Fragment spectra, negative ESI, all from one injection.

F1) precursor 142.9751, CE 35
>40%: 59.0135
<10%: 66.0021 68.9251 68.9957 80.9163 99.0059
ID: Tentative composition C2H4ClO5-. Another ion of the same compound would help confirm this. Confidence 0.88. The spectrum may be mixed. Observed at 19.9 min.

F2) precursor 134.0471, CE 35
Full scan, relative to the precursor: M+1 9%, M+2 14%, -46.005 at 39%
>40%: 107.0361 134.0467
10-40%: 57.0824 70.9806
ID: Ion formula C5H4N5-; adduct and structure open. Observed at 19.9 min.

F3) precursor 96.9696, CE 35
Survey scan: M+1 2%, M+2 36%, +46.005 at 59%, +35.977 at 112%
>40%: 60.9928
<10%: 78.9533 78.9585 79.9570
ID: Ion CH2ClO3-, likely [M-H]- of CH3ClO3; structure open. This scan alone may not settle the call. Confidence 0.82. Observed at 19.9 min.
Peak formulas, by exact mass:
  60.9928 = CHO3-
  78.9585 = CClO2-
Chance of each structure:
  chloromethanetriol, OC(O)(O)Cl as [M-H]- 29%
  Carbonic acid, O=C(O)O as [M+Cl]- 10%
  something else 61%

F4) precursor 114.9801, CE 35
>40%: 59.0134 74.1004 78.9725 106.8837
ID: Tentative composition CH4ClO4-. Another ion of the same compound would help confirm this. Much of the strong signal is not assigned to this ion. The spectrum may be mixed. Observed at 19.9 min.

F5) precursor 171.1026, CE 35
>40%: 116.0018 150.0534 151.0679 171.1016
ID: Tentative composition C9H15O3-. Much of the strong signal is not assigned to this ion. The spectrum may be mixed. Observed at 19.9 min.

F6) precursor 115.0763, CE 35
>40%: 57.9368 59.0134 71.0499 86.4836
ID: Ion C6H11O2-, likely [M-H]- of C6H12O2; structure open. Confidence 0.73. The spectrum may be mixed. Observed at 19.9 min.
Peak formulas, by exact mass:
  59.0134 = C2H3O2-
  71.0499 = C4H7O-
Chance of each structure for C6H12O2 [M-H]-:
  Butyl acetate, CCCCOC(C)=O 9%
  3-methylpent-1-ene-2,3-diol, C=C(O)C(C)(O)CC 4%
  Isobutyl acetate, CC(=O)OCC(C)C 3%
  something else 84%

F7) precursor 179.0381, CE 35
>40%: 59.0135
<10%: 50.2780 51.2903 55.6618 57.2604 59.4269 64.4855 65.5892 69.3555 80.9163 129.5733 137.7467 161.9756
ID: Ion C6H11O4S-, likely [M-H]- of C6H12O4S; structure open. Confidence 0.72. Observed at 19.9 min.
Peak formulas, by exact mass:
  59.0135 = C2H3O2-

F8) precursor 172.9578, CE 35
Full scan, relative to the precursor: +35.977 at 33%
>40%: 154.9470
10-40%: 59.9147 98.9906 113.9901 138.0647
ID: Precursor loses H2O to 154.9470. Tentative formulas, best first: C5H2ClN2OS- (37% of fragment height). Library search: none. Observed at 19.9 min.

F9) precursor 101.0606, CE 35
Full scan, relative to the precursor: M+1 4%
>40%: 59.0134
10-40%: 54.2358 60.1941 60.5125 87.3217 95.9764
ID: Ion formula C5H9O2-; adduct and structure open. This scan alone may not settle the call. Much of the strong signal is not assigned to this ion. Observed at 20.0 min.

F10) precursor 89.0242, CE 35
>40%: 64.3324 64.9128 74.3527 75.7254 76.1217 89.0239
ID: Tentative composition C3H5O3-. May be an in-source fragment. Much of the strong signal is not assigned to this ion. Observed at 20.0 min.

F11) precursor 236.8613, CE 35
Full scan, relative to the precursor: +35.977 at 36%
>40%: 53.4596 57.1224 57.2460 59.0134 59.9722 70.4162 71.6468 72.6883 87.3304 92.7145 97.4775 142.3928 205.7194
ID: Likely inorganic or metal-containing ion. This scan alone may not settle the call. Confidence 0.78. Observed at 20.0 min.

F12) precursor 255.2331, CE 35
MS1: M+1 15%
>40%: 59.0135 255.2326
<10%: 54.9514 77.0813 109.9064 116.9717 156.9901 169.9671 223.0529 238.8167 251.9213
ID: Ion formula C16H31O2-; adduct and structure open. This scan alone may not settle the call. Confidence 0.96. Observed at 20.0 min.
Peak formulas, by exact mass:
  59.0135 = C2H3O2-
  255.2326 = C16H31O2- precursor
Chance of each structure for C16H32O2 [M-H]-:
  tetradecan-2-yl acetate, CCCCCCCCCCCCC(C)OC(C)=O 5%
  Tetradecyl acetate, CCCCCCCCCCCCCCOC(C)=O 4%
  tetradecan-6-yl acetate, CCCCCCCCC(CCCCC)OC(C)=O 4%
  tetradecan-7-yl acetate, CCCCCCCC(CCCCCC)OC(C)=O 4%
  something else 83%

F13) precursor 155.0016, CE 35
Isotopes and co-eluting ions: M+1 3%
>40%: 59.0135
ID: Tentative composition C3H7O5S-. The call may need more than this one scan. Confidence 0.83. Observed at 20.0 min.
Peak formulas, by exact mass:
  59.0135 = C2H3O2-
Chance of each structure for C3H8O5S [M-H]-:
  LLQ, O=S(=O)(O)CC(O)CO 45%
  2,2-dihydroxypropane-1-sulfonic acid, CC(O)(O)CS(=O)(=O)O 3%
  something else 52%

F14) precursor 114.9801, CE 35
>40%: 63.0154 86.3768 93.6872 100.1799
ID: Tentative composition CH4ClO4-. Another ion of the same compound would help confirm this. Much of the strong signal is not assigned to this ion. The spectrum may be mixed. Observed at 20.0 min.

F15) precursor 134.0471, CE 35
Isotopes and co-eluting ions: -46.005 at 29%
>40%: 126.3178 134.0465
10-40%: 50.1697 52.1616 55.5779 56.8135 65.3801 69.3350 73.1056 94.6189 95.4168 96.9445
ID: Tentative composition C5H4N5-. This scan alone may not settle the call. Much of the strong signal is not assigned to this ion. Observed at 20.0 min.

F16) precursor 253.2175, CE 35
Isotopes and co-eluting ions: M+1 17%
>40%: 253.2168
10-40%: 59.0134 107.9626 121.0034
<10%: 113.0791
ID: Tentative composition C16H29O2-. Confidence 0.89. Observed at 20.0 min.
Peak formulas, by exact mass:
  59.0134 = C2H3O2-
  253.2168 = C16H29O2- precursor
Chance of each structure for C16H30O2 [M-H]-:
  11Z-Tetradecenyl acetate, CCC=CCCCCCCCCCCOC(C)=O 25%
  12-methyltridec-11-enyl acetate, CC(=O)OCCCCCCCCCCC=C(C)C 3%
  something else 72%

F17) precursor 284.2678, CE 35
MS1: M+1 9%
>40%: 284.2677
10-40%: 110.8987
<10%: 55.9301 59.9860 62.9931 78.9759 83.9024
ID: Tentative composition C18H35O2-. What was isolated is the M+1 isotope of that ion. Observed at 20.0 min.

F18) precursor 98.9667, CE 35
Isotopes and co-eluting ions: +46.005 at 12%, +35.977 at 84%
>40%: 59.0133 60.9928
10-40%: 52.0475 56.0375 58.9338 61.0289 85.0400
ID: Formula: undetermined. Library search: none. Observed at 20.0 min.

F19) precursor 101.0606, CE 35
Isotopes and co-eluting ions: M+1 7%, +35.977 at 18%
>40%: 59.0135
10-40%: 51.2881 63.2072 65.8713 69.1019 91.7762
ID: Ion formula C5H9O2-; adduct and structure open. This scan alone may not settle the call. Much of the strong signal is not assigned to this ion. Observed at 20.0 min.

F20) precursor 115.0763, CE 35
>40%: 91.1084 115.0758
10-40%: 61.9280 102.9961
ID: Tentative composition C6H11O2-. This scan alone may not settle the call. Much of the strong signal is not assigned to this ion. The spectrum may be mixed. Observed at 20.0 min.

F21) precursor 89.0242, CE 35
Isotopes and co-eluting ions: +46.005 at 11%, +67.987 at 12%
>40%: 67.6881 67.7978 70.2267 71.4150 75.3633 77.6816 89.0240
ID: Ion formula C3H5O3-; adduct and structure open. May be an in-source fragment. Much of the strong signal is not assigned to this ion. Observed at 20.0 min.

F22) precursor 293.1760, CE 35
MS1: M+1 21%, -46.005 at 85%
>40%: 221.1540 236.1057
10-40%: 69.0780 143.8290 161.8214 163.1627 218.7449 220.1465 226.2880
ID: Ion formula C17H25O4-; adduct and structure open. Observed at 20.1 min.

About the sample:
Organism or sample type: Vibrio cholerae
Acquired on: Thermo Fusion Orbitrap
Strain: N16961 background
Material: bacterial cells
Method: hilic neg
Run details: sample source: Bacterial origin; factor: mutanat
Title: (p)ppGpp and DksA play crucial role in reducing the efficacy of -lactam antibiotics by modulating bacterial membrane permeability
